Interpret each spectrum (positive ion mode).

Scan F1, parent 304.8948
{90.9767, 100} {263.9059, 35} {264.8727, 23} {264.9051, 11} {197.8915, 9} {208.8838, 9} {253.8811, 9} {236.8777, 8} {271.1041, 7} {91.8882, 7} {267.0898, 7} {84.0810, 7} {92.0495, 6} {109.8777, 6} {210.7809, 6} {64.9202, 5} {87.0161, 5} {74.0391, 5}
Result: Likely inorganic or metal-containing ion. This scan alone may not settle the call. Estimated probability 0.72. Eluted at 15 s.

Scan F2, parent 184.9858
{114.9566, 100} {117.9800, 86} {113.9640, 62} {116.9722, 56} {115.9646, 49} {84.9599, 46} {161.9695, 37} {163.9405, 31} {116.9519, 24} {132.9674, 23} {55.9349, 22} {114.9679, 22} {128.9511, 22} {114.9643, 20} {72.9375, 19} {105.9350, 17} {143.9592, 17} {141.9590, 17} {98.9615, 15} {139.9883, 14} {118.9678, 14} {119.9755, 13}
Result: Likely inorganic or metal-containing ion. Estimated probability 0.80. Eluted at 134 s.

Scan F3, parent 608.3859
{89.0599, 100} [C4H9O2+ from *CCOCCO] {133.0864, 53} [C6H13O3+ from *CCOCCOCCO] {177.1125, 16} [C8H17O4+ from *CCOCCOCCOCCO] {200.9533, 8} {87.0443, 7} [C4H7O2+] {517.7643, 5} {118.9339, 5} {360.0300, 5} {90.0634, 5} {344.2090, 4} {160.8353, 4} {529.0479, 4} {234.2563, 4} {295.8051, 4}
Result: Likely HO-PEG13-OH, OCCOCCOCCOCCOCCOCCOCCOCCOCCOCCOCCOCCOCCO (C26H54O14, [M+NH4]+). Class: Organooxygen compounds. This scan alone may not settle the call. Estimated probability 0.74. Eluted at 167 s.
Ranked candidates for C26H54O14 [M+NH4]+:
- HO-PEG13-OH, OCCOCCOCCOCCOCCOCCOCCOCCOCCOCCOCCOCCOCCO, p=74%
- none of these, p=26%

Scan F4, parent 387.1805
{105.0701, 100} [C8H9+] {121.0651, 10} [C8H9O+] {106.0734, 10}
Result: Tentatively Cc1ccc(C2OC3COC(c4ccc(C)cc4)OC3C(C(O)CO)O2)cc1 (C22H26O6, [M+H]+). Estimated probability 0.51. Eluted at 265 s.
Ranked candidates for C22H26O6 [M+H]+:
- Cc1ccc(C2OC3COC(c4ccc(C)cc4)OC3C(C(O)CO)O2)cc1, p=51%
- Cc1ccc(C2OCC(C3OC(c4ccc(C)cc4)OC3C(O)CO)O2)cc1, p=5%
- Cc1ccc(C2OCC(C(O)C(O)C3COC(c4ccc(C)cc4)O3)O2)cc1, p=4%
- none of these, p=40%

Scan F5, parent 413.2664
{413.2666, 100} [C24H38NaO4+ precursor] {301.1413, 35} [C16H22NaO4+] {189.0161, 10} [C8H6NaO4+] {221.8510, 7} {194.8893, 6} {234.7943, 6} {119.8603, 5}
Result: [M+Na]+ of C24H38O4; a weak lead is Dioctyl Phthalate, CCCCCCCCOC(=O)c1ccccc1C(=O)OCCCCCCCC or something close to it. Estimated probability 0.61. Eluted at 446 s.
Ranked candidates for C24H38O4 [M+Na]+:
- Dioctyl Phthalate, CCCCCCCCOC(=O)c1ccccc1C(=O)OCCCCCCCC, p=61%
- Diisooctyl phthalate, CC(C)CCCCCOC(=O)c1ccccc1C(=O)OCCCCCC(C)C, p=8%
- CCCCCCC(C)OC(=O)c1ccccc1C(=O)OC(C)CCCCCC, p=4%
- none of these, p=27%

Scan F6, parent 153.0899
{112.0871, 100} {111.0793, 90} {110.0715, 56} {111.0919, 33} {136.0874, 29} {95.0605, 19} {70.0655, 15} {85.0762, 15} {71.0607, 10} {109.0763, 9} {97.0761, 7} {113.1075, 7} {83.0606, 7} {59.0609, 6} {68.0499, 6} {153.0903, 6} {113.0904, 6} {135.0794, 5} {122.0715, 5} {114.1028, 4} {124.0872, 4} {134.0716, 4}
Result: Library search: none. Formula: undetermined. Losses from the precursor: C2H2O to 111.0793. By mass alone: 111.0919 C6H11N2+, 109.0763 C6H9N2+, 97.0761 C5H9N2+, 95.0605 C5H7N2+, 85.0762 C4H9N2+, 83.0606 C4H7N2+, 59.0609 C2H7N2+. Eluted at 453 s.

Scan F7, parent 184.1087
{138.1030, 100} [C7H12N3+ loss of CH2O2] {97.0762, 69} [C5H9N2+ loss of C3H5NO2] {113.9640, 44} {157.0061, 42} {162.9931, 41} {59.0609, 37} [C2H7N2+] {115.9797, 34} {112.0872, 29} [C5H10N3+ loss of C3H4O2] {114.9565, 24} {56.0500, 23} [C3H6N+] {140.1186, 23} [C7H14N3+ loss of CO2] {111.0919, 21} [C6H11N2+ loss of C2H3NO2] {140.9876, 21} {70.0655, 21} [C4H8N+] {117.9799, 20} {131.9747, 18} {124.0871, 18} [C6H10N3+ loss of C2H4O2] {125.1077, 18} [C7H13N2+ loss of CHNO2] {130.9670, 17} {110.0715, 16} [C5H8N3+ loss of C3H6O2] {139.0870, 16} [C7H11N2O+ loss of CH3NO] {116.9722, 14}
Result: Likely formula C8H13N3O2 ([M+H]+, ion C8H14N3O2+). Estimated probability 0.84. Eluted at 458 s.

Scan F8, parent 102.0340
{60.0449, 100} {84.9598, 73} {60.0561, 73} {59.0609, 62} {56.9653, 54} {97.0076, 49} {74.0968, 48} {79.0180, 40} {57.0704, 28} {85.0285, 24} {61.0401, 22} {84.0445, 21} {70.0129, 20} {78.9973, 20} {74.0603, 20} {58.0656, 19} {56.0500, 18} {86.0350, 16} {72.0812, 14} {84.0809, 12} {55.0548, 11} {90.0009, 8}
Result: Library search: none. Formula: undetermined. Eluted at 598 s.

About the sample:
MS platform: Q Exactive
Sample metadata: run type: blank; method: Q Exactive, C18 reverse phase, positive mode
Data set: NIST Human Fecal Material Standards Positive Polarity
